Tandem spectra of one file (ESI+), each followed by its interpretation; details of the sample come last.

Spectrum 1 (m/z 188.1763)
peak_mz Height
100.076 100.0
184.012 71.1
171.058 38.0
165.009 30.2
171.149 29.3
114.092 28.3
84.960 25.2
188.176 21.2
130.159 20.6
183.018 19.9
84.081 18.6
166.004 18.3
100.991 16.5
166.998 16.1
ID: Likely formula C9H21N3O ([M+H]+, ion C9H22N3O+). Elutes at 23 s.

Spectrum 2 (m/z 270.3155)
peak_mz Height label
156.175 100.0 C10H22N+
270.315 45.3 C18H40N+ precursor
123.092 29.3
157.178 6.5
114.128 4.9 C7H16N+
243.003 4.8
136.062 4.4
186.221 4.3 C12H28N+
261.013 3.8
84.960 3.3
100.113 2.9
182.033 2.5
110.071 2.4
191.039 2.4
ID: Ion formula probably C18H40N+. Confidence 0.60. Elutes at 27 s.
Candidates for C18H40N [M]+, with the chance of each: dihexyl(dipropyl)azanium, CCCCCC[N+](CCC)(CCC)CCCCCC, p=0.27; something else, p=0.73

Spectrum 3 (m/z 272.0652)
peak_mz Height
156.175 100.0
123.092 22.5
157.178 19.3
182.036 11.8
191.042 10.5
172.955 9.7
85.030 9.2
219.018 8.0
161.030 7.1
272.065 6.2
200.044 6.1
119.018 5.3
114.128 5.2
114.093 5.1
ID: Ion formula probably C11H11N3NaO4+. Another ion of the same compound would help confirm this. Much of the strong signal is not assigned to this ion. Elutes at 23 s.

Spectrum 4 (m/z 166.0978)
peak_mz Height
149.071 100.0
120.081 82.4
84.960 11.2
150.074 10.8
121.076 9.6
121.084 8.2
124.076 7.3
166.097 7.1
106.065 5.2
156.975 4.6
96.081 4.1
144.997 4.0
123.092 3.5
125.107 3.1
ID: Likely formula C8H11N3O ([M+H]+, ion C8H12N3O+). Elutes at 25 s.

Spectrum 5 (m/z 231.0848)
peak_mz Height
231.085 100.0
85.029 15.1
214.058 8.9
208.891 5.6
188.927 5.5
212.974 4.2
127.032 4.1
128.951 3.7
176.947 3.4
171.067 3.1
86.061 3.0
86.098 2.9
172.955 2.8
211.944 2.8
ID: Composition C9H12N4NaO2+; not identified further. Another ion of the same compound would help confirm this. Elutes at 25 s.

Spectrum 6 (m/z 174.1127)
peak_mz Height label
174.112 100.0 C8H16NO3+ precursor
100.076 15.9 C5H10NO+
114.092 12.5 C6H12NO+
84.960 9.4
165.007 7.7
100.991 7.5
116.071 7.0 C5H10NO2+
119.002 5.6
151.937 2.9
115.100 2.9
146.996 2.5
158.092 2.4
130.097 2.3
146.081 2.2 C6H12NO3+
ID: Likely formula C8H15NO3 ([M+H]+, ion C8H16NO3+). Confidence 0.87. Elutes at 24 s.

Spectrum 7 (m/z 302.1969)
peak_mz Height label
302.196 100.0 C15H28NO5+ precursor
102.092 80.1 C5H12NO+
112.896 43.0
202.107 42.9 C9H16NO4+
199.990 24.9
123.117 23.3 C9H15+
174.115 18.4 C8H16NO3+
181.982 16.2
172.952 13.9
162.078 12.8 C6H12NO4+
145.049 12.7 C6H9O4+
279.961 12.7
96.922 8.8
248.964 7.7
ID: Ion formula probably C15H28NO5+. Confidence 0.57. Elutes at 22 s.

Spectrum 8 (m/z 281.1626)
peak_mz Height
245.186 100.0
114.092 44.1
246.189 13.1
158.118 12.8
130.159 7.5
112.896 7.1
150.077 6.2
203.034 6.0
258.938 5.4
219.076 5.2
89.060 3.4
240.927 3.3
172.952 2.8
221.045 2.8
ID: Precursor loses HCl to 245.186. Low-mass fragments fit 130.159 C8H20N+. Formula: undetermined. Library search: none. Elutes at 23 s.

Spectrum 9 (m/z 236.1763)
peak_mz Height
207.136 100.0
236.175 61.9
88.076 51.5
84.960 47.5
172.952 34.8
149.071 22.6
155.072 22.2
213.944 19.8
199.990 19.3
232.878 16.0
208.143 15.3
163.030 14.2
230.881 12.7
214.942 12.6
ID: Ion formula probably C13H22N3O+. Elutes at 22 s.

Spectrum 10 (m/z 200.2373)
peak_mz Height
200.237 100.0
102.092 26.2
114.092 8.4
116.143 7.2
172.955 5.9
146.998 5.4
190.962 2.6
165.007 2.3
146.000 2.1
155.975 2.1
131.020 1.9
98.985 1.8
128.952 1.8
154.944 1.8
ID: Ion formula probably C13H30N+. Elutes at 25 s.

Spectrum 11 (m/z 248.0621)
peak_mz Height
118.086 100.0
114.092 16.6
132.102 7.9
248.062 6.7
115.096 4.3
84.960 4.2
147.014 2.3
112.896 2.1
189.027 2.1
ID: Candidate ion formulas, none certain: C8H15N3O2PS+ 0.08. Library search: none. Elutes at 22 s.

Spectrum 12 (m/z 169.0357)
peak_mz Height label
169.035 100.0 C5H5N4O3+ precursor
141.041 31.3 C4H5N4O2+
126.030 10.9 C4H4N3O2+
152.009 8.2
100.991 4.5
165.007 4.3
119.002 3.7
146.995 3.3
144.997 3.1
98.035 3.0 C3H4N3O+
154.941 3.0
130.982 1.9
124.087 1.4
142.044 1.3
ID: [M+H]+ of C5H4N4O3; a weak lead is Uric acid, O=c1[nH]c(=O)c2[nH]c(O)nc2[nH]1 or something close to it. A better scan would help confirm this. Confidence 0.51. Elutes at 25 s.

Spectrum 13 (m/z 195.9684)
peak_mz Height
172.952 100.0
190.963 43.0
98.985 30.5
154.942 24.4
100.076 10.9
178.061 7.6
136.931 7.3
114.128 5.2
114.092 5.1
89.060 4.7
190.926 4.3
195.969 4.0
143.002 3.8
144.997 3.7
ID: Likely inorganic or metal-containing ion. Confidence 0.80. Elutes at 26 s.

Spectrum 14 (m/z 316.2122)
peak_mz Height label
102.092 100.0 C5H12NO+
316.211 94.3 C16H30NO5+ precursor
216.123 57.6 C10H18NO4+
123.117 23.6 C9H15+
112.896 19.5
159.065 15.9 C7H11O4+
196.878 13.1
176.092 12.4 C7H14NO4+
130.159 10.1 C8H20N+
84.081 9.2 C5H10N+
115.039 8.2 C5H7O3+
217.126 7.8
81.070 7.4 C6H9+
214.962 7.2
ID: Ion formula probably C16H30NO5+. Confidence 0.57. Elutes at 21 s.
Candidates for C16H29NO5 [M+H]+, with the chance of each: COC(=O)CCC(=O)OCCN1C(C)(C)CC(O)CC1(C)C, p=0.29; C=C(CC(=O)OC)OOCCN1C(C)(C)CC(O)CC1(C)C, p=0.11; something else, p=0.60

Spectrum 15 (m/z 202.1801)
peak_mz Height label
202.180 100.0 C11H24NO2+ precursor
102.092 44.4 C5H12NO+
85.029 33.6 C4H5O2+
179.991 6.3
86.097 6.2 C5H12N+
114.092 5.2 C6H12NO+
128.952 4.6
145.049 4.5
185.073 4.1
146.961 3.7
116.072 3.4 C5H10NO2+
138.056 3.0
111.045 2.9
84.082 2.8 C5H10N+
ID: [M+H]+ of C11H23NO2; best candidate, uncertain: 4-Hydroxy-1-(2-hydroxyethyl)-2,2,6,6-tetramethylpiperidine, CC1(C)CC(O)CC(C)(C)N1CCO. Confidence 0.66. Elutes at 27 s.
Candidates for C11H23NO2 [M+H]+, with the chance of each: 4-Hydroxy-1-(2-hydroxyethyl)-2,2,6,6-tetramethylpiperidine, CC1(C)CC(O)CC(C)(C)N1CCO, p=0.66; something else, p=0.34

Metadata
Species: Homo sapiens
MS platform: Q Exactive
Preparation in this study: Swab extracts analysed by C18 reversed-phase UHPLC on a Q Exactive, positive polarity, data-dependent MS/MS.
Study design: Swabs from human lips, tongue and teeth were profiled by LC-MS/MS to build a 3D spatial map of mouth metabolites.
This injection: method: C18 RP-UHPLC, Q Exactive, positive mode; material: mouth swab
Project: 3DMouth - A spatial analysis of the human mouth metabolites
